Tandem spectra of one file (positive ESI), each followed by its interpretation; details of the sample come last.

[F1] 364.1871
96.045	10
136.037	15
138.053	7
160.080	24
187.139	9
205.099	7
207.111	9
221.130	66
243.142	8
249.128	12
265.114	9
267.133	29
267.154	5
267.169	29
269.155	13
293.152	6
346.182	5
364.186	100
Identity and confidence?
Not annotated. Observed at 572 s.

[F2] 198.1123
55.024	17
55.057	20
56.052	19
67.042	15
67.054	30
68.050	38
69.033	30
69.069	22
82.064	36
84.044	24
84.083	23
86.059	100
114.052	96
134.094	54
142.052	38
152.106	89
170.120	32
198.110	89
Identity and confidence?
Small ions: 86.059 C4H8NO+, 69.069 C5H9+, 68.050 C4H6N+, 67.054 C5H7+. Observed at 576 s.

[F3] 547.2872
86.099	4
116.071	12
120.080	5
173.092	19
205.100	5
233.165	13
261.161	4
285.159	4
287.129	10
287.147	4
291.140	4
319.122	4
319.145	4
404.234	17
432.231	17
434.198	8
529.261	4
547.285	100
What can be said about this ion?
Tentative composition C26H39N6O7+. Observed at 571 s.
Possible structures for C26H38N6O7 [M+H]+ (probability): CC(C)CC(N)C(=O)NC(Cc1ccccc1)C(=O)NCC(=O)NC(CC(N)=O)C(=O)N1CCCC1C(=O)O (in silico): 11%; something else: 89%
Peaks: 547.285 C26H39N6O7+ precursor; 434.198 C24H26N4O4+•; 404.234 C25H30N3O2+; 261.161 C15H21N2O2+; 233.165 C14H21N2O+; 173.092 C7H13N2O3+; 120.080 C8H10N+; 116.071 C5H10NO2+

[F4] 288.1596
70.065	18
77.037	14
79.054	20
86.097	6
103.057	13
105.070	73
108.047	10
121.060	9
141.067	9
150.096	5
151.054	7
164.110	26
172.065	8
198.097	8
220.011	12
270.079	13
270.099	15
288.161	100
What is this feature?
Likely formula C17H21NO3 ([M+H]+, ion C17H22NO3+). Observed at 574 s.

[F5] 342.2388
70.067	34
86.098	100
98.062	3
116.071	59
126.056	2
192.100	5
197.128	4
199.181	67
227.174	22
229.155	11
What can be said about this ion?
[M+H]+ of C17H31N3O4; a weak lead is Ile-Ile-Pro, CCC(C)C(N)C(=O)NC(C(=O)N1CCCC1C(=O)O)C(C)CC or something close to it. Likely class: Carboxylic acids and derivatives. Observed at 569 s.
Possible structures for C17H31N3O4 [M+H]+ (probability): Ile-Ile-Pro, CCC(C)C(N)C(=O)NC(C(=O)N1CCCC1C(=O)O)C(C)CC: 13%; Ile-Leu-Pro, CCC(C)C(N)C(=O)NC(CC(C)C)C(=O)N1CCCC1C(=O)O: 8%; Leu-Ile-Pro, CCC(C)C(NC(=O)C(N)CC(C)C)C(=O)N1CCCC1C(=O)O: 5%; Leu-Leu-Pro, CC(C)CC(N)C(=O)NC(CC(C)C)C(=O)N1CCCC1C(=O)O: 5%; something else: 69%
Peaks: 229.155 C11H21N2O3+; 227.174 C12H23N2O2+; 199.181 C11H23N2O+; 116.071 C5H10NO2+; 86.098 C5H12N+

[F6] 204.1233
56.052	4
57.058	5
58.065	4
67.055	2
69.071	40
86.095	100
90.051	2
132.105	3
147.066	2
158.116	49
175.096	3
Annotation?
Tentative composition C9H18NO4+. The call may need more than this one scan. Much of the strong signal is not assigned to this ion. Observed at 568 s.

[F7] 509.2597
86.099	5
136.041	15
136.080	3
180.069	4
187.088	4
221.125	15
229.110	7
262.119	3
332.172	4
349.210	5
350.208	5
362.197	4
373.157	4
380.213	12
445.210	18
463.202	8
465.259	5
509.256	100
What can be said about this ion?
Not annotated. Observed at 574 s.

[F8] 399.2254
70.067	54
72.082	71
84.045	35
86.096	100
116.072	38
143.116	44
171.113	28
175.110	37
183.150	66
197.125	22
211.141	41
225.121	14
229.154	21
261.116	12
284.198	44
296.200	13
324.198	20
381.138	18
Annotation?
Small ions: 86.096 C5H12N+, 84.045 C4H6NO+, 72.082 C4H10N+. Observed at 575 s.

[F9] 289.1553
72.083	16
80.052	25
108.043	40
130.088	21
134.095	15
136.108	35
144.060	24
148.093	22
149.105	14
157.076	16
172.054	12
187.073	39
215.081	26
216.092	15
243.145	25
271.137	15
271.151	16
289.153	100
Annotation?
Tentative composition C16H21N2O3+. This scan alone may not settle the call. Much of the strong signal is not assigned to this ion. Observed at 566 s.

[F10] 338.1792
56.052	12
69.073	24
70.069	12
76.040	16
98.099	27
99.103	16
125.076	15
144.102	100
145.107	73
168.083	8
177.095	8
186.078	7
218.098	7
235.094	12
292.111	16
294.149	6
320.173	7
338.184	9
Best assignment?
Ion formula C17H25N2O5+; adduct and structure open. The selected precursor is its M+1 isotope peak. Observed at 570 s.

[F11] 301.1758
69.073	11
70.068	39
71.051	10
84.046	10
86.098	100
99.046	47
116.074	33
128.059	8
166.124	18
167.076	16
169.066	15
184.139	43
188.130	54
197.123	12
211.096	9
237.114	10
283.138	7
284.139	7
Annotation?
Small ions: 166.124 C10H16NO+. Observed at 569 s.

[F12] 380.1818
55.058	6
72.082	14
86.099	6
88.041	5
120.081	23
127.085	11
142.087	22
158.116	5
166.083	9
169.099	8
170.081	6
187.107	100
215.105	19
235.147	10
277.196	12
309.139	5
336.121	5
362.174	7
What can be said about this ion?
[M+H]+ of C18H25N3O6; a weak lead is Asp-Val-Phe, CC(C)C(NC(=O)C(N)CC(=O)O)C(=O)NC(Cc1ccccc1)C(=O)O or something close to it. Observed at 567 s.
Possible structures for C18H25N3O6 [M+H]+ (probability): Asp-Val-Phe, CC(C)C(NC(=O)C(N)CC(=O)O)C(=O)NC(Cc1ccccc1)C(=O)O: 67%; something else: 33%
Peaks: 362.174 C18H24N3O5+; 336.121 C15H18N3O6+; 215.105 C12H13N3O+•; 187.107 C8H15N2O3+; 170.081 C8H12NO3+; 166.083 C4H12N3O4+; 142.087 C7H12NO2+; 120.081 C8H10N+

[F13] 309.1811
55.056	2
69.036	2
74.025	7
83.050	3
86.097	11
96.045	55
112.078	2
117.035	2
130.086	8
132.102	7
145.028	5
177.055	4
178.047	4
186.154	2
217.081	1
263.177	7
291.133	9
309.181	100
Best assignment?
Tentative composition C16H25N2O4+. Likely class: Carboxylic acids and derivatives. Observed at 575 s.
Peaks: 309.181 C16H25N2O4+ precursor; 263.177 C15H23N2O2+; 177.055 C10H9O3+; 145.028 C9H5O2+; 132.102 C6H14NO2+; 130.086 C6H12NO2+; 117.035 C8H5O+; 96.045 C5H6NO+; 86.097 C5H12N+; 83.050 C5H7O+

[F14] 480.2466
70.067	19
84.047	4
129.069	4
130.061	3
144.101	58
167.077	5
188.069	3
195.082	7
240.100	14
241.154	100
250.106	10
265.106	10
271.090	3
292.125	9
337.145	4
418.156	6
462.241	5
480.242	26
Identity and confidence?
Likely formula C22H33N5O7 ([M+H]+, ion C22H34N5O7+). Observed at 574 s.
Peaks: 480.242 C22H34N5O7+ precursor; 292.125 C9H18N5O6+; 241.154 C12H21N2O3+; 195.082 C14H11O+; 129.069 C10H9+

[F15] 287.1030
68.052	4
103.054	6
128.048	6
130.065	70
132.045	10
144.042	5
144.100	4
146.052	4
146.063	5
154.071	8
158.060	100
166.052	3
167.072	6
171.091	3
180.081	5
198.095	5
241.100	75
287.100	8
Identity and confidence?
Likely formula C15H14N2O4 ([M+H]+, ion C15H15N2O4+). Observed at 567 s.
Peaks: 287.100 C15H15N2O4+ precursor; 180.081 C13H10N+; 158.060 C10H8NO+; 132.045 C8H6NO+; 130.065 C9H8N+; 103.054 C8H7+

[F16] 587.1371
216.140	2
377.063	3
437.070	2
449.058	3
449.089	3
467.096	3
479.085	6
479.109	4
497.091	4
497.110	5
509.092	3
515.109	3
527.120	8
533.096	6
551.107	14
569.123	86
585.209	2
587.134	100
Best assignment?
Ion formula C26H28NaO14+; adduct and structure open. Observed at 571 s.

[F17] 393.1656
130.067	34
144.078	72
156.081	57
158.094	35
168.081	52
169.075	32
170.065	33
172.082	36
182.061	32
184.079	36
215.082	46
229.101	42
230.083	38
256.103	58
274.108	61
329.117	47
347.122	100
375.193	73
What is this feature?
Tentative composition C19H25N2O7+. Observed at 570 s.
Peaks: 274.108 C15H16NO4+; 230.083 C13H12NO3+; 229.101 C18H13+; 215.082 C12H11N2O2+; 182.061 C12H8NO+; 170.065 C4H12NO6+; 169.075 C8H11NO3+•; 168.081 C12H10N+; 156.081 C11H10N+

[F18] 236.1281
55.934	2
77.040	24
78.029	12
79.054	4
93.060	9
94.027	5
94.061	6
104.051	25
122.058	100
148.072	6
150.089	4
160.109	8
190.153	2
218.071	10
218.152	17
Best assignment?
Tentative composition C13H18NO3+. Much of the strong signal is not assigned to this ion. Observed at 577 s.

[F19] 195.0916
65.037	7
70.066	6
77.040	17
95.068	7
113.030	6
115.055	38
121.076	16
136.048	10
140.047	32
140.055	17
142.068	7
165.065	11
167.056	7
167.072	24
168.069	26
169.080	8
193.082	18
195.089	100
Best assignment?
Small ions: 115.055 C9H7+, 70.066 C4H8N+. Observed at 567 s.

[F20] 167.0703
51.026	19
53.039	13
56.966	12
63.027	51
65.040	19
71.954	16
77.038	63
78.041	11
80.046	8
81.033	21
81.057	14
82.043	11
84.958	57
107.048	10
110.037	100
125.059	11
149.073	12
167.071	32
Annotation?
Likely formula C9H10O3 ([M+H]+, ion C9H11O3+). Observed at 570 s.

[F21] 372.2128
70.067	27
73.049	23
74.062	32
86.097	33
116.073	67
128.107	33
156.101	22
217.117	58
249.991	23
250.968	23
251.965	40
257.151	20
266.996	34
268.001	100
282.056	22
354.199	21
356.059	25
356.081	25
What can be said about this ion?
Likely formula C17H29N3O6 ([M+H]+, ion C17H30N3O6+). Much of the strong signal is not assigned to this ion. Observed at 575 s.

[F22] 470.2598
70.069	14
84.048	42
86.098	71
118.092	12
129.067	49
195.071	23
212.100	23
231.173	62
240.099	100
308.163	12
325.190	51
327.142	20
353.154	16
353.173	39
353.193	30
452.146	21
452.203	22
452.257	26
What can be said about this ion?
Tentative composition C21H36N5O7+. The call may need more than this one scan. Observed at 575 s.
Peaks: 353.173 C17H25N2O6+; 240.099 C10H14N3O4+; 231.173 C14H21N3+•; 129.067 C5H9N2O2+

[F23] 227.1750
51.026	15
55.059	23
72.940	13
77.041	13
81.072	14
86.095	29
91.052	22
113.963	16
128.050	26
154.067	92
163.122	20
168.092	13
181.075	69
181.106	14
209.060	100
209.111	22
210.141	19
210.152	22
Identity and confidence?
Tentative composition C12H23N2O2+. Much of the strong signal is not assigned to this ion. Observed at 566 s.

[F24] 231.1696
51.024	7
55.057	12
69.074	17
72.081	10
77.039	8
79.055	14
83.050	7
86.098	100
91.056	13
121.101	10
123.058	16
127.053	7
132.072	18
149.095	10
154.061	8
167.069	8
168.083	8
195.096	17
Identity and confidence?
Likely formula C11H22N2O3 ([M+H]+, ion C11H23N2O3+). Much of the strong signal is not assigned to this ion. Observed at 569 s.

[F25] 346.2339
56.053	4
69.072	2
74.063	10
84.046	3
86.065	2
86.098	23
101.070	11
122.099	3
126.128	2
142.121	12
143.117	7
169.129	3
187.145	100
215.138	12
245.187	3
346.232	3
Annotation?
[M+H]+ of C16H31N3O5; a weak lead is Thr-Ile-Leu, CCC(C)C(NC(=O)C(N)C(C)O)C(=O)NC(CC(C)C)C(=O)O or something close to it. Likely class: Polypeptides. Observed at 575 s.
Possible structures for C16H31N3O5 [M+H]+ (probability): Thr-Ile-Leu, CCC(C)C(NC(=O)C(N)C(C)O)C(=O)NC(CC(C)C)C(=O)O: 4%; Thr-Ile-Ile, CCC(C)C(NC(=O)C(NC(=O)C(N)C(C)O)C(C)CC)C(=O)O: 4%; Thr-Leu-Leu, CC(C)CC(NC(=O)C(CC(C)C)NC(=O)C(N)C(C)O)C(=O)O: 4%; Thr-Leu-Ile, CCC(C)C(NC(=O)C(CC(C)C)NC(=O)C(N)C(C)O)C(=O)O: 4%; something else: 84%
Peaks: 346.232 C16H32N3O5+ precursor; 215.138 C10H19N2O3+; 187.145 C9H19N2O2+; 143.117 C7H15N2O+; 101.070 C4H9N2O+

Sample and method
Source given for the study: vinegar
Acquired on: Agilent 5977B,  TripleTOF5600
Material: commercial vinegar
Study: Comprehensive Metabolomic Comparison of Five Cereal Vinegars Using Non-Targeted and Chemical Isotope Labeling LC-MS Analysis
